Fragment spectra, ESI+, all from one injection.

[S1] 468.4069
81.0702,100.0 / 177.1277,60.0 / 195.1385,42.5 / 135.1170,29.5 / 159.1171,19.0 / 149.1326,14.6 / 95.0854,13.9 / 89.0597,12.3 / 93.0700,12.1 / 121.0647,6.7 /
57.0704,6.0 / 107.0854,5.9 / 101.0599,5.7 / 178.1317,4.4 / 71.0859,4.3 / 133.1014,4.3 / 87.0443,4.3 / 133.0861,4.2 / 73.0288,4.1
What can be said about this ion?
Ion C28H54NO4+, likely [M+NH4]+ of C28H50O4; structure open. A better scan would help confirm this. Confidence 0.85. RT = 5.9 min.
Peaks: 57.0704 C4H9+; 71.0859 C5H11+; 73.0288 C3H5O2+; 81.0702 C6H9+; 87.0443 C4H7O2+; 93.0700 C7H9+; 95.0854 C7H11+; 101.0599 C5H9O2+; 107.0854 C8H11+; 121.0647 C8H9O+; 133.1014 C10H13+; 135.1170 C10H15+; 149.1326 C11H17+; 159.1171 C12H15+; 177.1277 C12H17O+; 195.1385 C12H19O2+

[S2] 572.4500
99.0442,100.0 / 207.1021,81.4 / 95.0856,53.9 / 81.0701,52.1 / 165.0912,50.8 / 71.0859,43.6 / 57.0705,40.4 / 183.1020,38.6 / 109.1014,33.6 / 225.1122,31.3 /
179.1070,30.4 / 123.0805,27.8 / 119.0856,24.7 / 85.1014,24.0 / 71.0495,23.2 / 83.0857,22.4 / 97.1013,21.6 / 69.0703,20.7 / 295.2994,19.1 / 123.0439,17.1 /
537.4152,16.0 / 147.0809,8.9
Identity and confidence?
Ion formula probably C32H62NO7+. Confidence 0.78. RT = 5.9 min.
Peaks: 57.0705 C4H9+; 69.0703 C5H9+; 71.0495 C4H7O+; 71.0859 C5H11+; 81.0701 C6H9+; 83.0857 C6H11+; 85.1014 C6H13+; 95.0856 C7H11+; 97.1013 C7H13+; 99.0442 C5H7O2+; 109.1014 C8H13+; 119.0856 C9H11+; 123.0439 C7H7O2+; 123.0805 C8H11O+; 147.0809 C10H11O+; 165.0912 C10H13O2+; 179.1070 C11H15O2+; 183.1020 C10H15O3+; 207.1021 C12H15O3+; 225.1122 C12H17O4+; 295.2994 C20H39O+; 537.4152 C32H57O6+ (loss of H2O + NH3)

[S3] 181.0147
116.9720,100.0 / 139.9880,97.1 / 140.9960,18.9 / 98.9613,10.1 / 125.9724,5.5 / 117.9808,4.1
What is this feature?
Likely inorganic or metal-containing ion. Confidence 0.80. RT = 5.9 min

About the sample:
Source: Homo sapiens
MS platform: Q Exactive
Time: day 3
Material: feces
Extract: ethanol-water (9:1)
Method: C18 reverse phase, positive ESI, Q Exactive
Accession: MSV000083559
